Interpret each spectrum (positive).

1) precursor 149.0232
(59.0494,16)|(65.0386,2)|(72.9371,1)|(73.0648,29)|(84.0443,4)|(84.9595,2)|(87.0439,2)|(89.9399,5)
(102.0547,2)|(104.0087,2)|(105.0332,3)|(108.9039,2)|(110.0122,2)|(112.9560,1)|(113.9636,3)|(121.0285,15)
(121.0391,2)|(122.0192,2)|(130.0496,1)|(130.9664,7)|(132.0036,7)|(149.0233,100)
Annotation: Precursor loses CO to 121.0285, CO2 to 105.0332. Tentative composition C8H5O3+. A better scan would help confirm this. Retention time: 89 s.

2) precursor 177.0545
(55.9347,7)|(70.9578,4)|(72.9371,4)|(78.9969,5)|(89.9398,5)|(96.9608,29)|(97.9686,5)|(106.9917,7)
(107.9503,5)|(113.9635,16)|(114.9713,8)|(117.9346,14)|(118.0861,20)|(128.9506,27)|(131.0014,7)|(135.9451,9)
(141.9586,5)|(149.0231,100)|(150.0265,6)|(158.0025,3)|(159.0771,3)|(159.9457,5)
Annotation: Precursor loses C2H4 to 149.0231. [M+H-H2O]+ of C10H10O4; best candidate, uncertain: Monoethyl phthalate, CCOC(=O)c1ccccc1C(=O)O. Some main peaks are unassigned, so the spectrum may be mixed. Retention time: 77 s.

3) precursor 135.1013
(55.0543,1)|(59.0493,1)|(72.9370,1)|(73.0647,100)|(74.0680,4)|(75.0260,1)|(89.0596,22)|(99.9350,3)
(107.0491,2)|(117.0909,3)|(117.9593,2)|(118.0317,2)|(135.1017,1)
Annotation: Precursor loses C2H6O to 89.0596. [M+H]+ of C6H14O3, probably 2-(2-Ethoxyethoxy)ethanol, CCOCCOCCO. Likely class: Organooxygen compounds. Estimated probability 0.80. Retention time: 75 s.
Structure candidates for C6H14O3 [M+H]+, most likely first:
- 2-(2-Ethoxyethoxy)ethanol, CCOCCOCCO: 0.80
- something else: 0.20

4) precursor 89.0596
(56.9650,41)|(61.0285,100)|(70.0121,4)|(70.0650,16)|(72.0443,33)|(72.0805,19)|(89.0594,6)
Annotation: Precursor loses C2H4 to 61.0285. Fragments with one fitting formula: 61.0285 C2H5O2+. Retention time: 87 s.

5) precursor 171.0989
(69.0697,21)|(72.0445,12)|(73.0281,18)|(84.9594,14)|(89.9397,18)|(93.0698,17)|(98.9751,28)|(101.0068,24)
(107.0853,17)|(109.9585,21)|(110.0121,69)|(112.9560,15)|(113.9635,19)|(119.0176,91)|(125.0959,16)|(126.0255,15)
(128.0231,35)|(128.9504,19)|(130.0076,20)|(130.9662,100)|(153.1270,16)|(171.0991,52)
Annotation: The ion is C7H16NaO3+. Another ion of the same compound would help confirm this. Some main peaks are unassigned, so the spectrum may be mixed. Retention time: 81 s.

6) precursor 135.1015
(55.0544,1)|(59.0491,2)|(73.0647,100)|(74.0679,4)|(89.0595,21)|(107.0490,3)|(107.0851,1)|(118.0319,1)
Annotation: Precursor loses C2H6O to 89.0595. [M+H]+ of C6H14O3, probably 2-(2-Ethoxyethoxy)ethanol, CCOCCOCCO. Likely class: Organooxygen compounds. Estimated probability 0.80. Retention time: 86 s.
Structure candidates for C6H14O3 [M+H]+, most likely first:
- 2-(2-Ethoxyethoxy)ethanol, CCOCCOCCO: 0.80
- something else: 0.20

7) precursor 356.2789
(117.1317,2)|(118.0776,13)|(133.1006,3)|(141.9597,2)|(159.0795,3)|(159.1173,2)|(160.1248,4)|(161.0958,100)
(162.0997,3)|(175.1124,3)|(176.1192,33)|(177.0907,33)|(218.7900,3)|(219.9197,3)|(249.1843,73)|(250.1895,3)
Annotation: [M+NH4]+ of C20H34O4; best candidate, uncertain: 1,4-bis(2-tert-butylperoxypropan-2-yl)benzene, CC(C)(C)OOC(C)(C)c1ccc(C(C)(C)OOC(C)(C)C)cc1. Estimated probability 0.57. Retention time: 74 s.
Structure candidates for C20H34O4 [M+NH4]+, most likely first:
- 1,4-bis(2-tert-butylperoxypropan-2-yl)benzene, CC(C)(C)OOC(C)(C)c1ccc(C(C)(C)OOC(C)(C)C)cc1: 0.57
- something else: 0.43

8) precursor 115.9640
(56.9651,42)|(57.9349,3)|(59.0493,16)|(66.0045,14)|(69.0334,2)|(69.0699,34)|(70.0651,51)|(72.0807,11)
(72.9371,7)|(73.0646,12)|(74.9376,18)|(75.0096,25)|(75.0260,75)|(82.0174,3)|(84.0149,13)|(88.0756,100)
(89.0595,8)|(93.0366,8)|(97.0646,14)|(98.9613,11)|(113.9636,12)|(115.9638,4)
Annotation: Unassigned. Retention time: 90 s.

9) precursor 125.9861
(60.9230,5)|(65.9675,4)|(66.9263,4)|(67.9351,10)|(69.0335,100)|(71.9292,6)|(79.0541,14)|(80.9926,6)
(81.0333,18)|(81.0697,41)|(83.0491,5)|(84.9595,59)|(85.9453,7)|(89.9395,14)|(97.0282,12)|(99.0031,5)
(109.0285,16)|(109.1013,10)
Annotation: Not annotated. Retention time: 90 s.

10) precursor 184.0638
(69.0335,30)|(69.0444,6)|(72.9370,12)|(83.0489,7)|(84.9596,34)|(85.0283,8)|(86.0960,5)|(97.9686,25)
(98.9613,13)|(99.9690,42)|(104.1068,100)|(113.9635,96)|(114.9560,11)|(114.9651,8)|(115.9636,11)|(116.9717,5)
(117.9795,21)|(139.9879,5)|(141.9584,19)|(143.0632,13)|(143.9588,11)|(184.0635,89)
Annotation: Precursor loses SO3 to 104.1068. [M+H]+ of C5H13NO4S; best candidate, uncertain: choline sulfate, C[N+](C)(C)CCOS(=O)(=O)[O-]. Some main peaks are unassigned, so the spectrum may be mixed. Retention time: 80 s.

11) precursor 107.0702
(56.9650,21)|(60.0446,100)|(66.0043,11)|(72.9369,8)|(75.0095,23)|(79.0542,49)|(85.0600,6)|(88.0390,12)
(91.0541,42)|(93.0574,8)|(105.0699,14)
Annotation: Ion C4H11O3+, likely [M+H]+ of C4H10O3; structure open. Some main peaks are unassigned, so the spectrum may be mixed. Retention time: 79 s.

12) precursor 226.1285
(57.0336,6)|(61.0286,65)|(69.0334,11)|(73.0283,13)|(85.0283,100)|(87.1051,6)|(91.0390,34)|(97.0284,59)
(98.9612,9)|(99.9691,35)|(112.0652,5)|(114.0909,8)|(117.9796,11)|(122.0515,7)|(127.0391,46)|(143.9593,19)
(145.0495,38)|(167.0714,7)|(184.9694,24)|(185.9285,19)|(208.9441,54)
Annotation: [M+NH4]+ of C8H16O6; a weak lead is Eleutheroside C, CCOC1OC(CO)C(O)C(O)C1O or something close to it. Likely class: Organooxygen compounds. Estimated probability 0.50. Retention time: 85 s.
Structure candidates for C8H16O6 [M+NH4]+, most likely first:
- Eleutheroside C, CCOC1OC(CO)C(O)C(O)C1O: 0.50
- 5-ethoxy-2-(hydroxymethyl)oxane-3,4,5-triol, CCOC1(O)COC(CO)C(O)C1O: 0.08
- something else: 0.42

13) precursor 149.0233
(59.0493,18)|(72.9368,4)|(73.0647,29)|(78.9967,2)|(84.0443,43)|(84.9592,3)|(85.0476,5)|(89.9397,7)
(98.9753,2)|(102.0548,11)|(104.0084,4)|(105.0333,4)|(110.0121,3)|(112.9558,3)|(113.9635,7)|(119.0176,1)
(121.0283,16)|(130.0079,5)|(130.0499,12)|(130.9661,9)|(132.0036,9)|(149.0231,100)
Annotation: Precursor loses CO to 121.0283. Tentative composition C8H5O3+. A better scan would help confirm this. Retention time: 79 s.

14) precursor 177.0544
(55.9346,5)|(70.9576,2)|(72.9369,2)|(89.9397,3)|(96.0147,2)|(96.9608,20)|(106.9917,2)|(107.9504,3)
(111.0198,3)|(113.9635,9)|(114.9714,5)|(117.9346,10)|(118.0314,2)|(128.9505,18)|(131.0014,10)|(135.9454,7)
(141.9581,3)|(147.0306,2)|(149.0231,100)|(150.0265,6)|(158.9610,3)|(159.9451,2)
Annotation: Precursor loses C2H4 to 149.0231. [M+H-H2O]+ of C10H10O4; best candidate, uncertain: Monoethyl phthalate, CCOC(=O)c1ccccc1C(=O)O. Estimated probability 0.52. Retention time: 88 s.
Structure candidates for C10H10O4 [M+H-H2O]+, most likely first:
- Monoethyl phthalate, CCOC(=O)c1ccccc1C(=O)O: 0.52
- something else: 0.48

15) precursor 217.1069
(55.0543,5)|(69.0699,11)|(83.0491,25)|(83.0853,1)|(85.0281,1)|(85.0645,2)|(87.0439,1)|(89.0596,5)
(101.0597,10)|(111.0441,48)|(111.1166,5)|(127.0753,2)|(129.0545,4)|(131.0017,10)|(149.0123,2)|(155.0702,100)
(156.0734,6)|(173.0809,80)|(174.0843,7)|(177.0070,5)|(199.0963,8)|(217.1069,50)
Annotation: Assigned ions: 173.0809 C8H13O4+, 155.0702 C8H11O3+, 111.0441 C6H7O2+, 83.0491 C5H7O+. [M+H]+ of C10H16O5; best candidate, uncertain: Lactone G (AA-DEG), O=C1CCCCC(=O)OCCOCCO1. Estimated probability 0.62. Retention time: 88 s.
Structure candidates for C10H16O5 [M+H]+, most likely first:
- Lactone G (AA-DEG), O=C1CCCCC(=O)OCCOCCO1: 0.62
- something else: 0.38

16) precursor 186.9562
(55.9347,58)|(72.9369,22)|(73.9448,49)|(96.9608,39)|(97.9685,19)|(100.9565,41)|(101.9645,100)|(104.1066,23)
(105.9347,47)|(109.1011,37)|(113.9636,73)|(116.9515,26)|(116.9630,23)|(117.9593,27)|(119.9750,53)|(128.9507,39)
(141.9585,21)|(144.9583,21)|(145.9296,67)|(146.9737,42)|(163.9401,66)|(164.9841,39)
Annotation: Reads as inorganic or metal-containing ion. Estimated probability 0.80. Retention time: 81 s.

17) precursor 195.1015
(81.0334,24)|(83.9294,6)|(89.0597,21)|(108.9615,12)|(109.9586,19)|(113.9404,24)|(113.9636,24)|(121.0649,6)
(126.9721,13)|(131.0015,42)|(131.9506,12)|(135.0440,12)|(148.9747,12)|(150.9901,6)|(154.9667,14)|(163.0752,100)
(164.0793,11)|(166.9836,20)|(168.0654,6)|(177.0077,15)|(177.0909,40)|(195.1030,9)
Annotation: Precursor loses H2O to 177.0909, CH4O to 163.0752. Ion C11H15O3+, likely [M+H]+ of C11H14O3; structure open. Retention time: 90 s.

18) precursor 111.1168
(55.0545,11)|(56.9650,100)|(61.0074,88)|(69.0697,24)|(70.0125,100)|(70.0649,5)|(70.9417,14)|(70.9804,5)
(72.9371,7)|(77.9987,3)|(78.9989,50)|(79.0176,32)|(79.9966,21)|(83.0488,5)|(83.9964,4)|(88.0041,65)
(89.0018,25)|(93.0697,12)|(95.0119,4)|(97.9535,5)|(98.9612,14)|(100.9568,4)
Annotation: Precursor loses C3H6 to 69.0697, C4H8 to 55.0545. Tentative composition C8H15+. May be an in-source fragment. Some main peaks are unassigned, so the spectrum may be mixed. Retention time: 77 s.

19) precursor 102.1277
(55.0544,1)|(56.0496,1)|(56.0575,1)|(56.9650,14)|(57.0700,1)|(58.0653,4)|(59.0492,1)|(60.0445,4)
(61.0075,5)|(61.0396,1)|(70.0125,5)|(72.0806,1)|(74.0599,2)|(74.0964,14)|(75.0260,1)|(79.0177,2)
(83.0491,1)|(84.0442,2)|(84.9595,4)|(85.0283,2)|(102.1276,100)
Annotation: Precursor loses C2H4 to 74.0964. The ion is C6H16N+. Retention time: 79 s.

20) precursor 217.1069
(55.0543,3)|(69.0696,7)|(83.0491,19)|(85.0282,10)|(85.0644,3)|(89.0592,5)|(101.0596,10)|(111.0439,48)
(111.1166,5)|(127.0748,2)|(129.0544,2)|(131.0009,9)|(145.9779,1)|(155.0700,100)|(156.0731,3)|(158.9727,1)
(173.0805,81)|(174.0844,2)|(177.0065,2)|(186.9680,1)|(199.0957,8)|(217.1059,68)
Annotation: [M+H]+ of C10H16O5; best candidate, uncertain: Lactone G (AA-DEG), O=C1CCCCC(=O)OCCOCCO1. Estimated probability 0.61. Retention time: 77 s.
Structure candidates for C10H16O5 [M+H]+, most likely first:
- Lactone G (AA-DEG), O=C1CCCCC(=O)OCCOCCO1: 0.61
- something else: 0.39

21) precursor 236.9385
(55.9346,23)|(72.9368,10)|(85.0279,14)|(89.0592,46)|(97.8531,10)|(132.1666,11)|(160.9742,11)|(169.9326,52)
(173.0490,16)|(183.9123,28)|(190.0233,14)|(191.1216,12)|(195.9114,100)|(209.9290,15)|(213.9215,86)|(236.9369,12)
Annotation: Reads as inorganic or metal-containing ion. Estimated probability 0.65. Retention time: 76 s.

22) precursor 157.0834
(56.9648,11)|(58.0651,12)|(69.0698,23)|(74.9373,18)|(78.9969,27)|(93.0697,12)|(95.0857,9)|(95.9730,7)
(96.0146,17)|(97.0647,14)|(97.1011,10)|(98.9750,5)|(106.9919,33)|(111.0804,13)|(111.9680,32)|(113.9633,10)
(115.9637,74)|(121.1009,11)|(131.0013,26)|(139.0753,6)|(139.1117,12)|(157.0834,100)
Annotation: Tentative composition C6H14NaO3+. Some main peaks are unassigned, so the spectrum may be mixed. Retention time: 82 s.

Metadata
The study covers: Aspergillaceae sp., Meruliaceae sp.
Acquired on: Q Exactive Plus
Material: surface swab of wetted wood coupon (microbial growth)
Extract: ethanol swab extract
Method: reverse phase LC-MS/MS, Q Exactive Plus
Data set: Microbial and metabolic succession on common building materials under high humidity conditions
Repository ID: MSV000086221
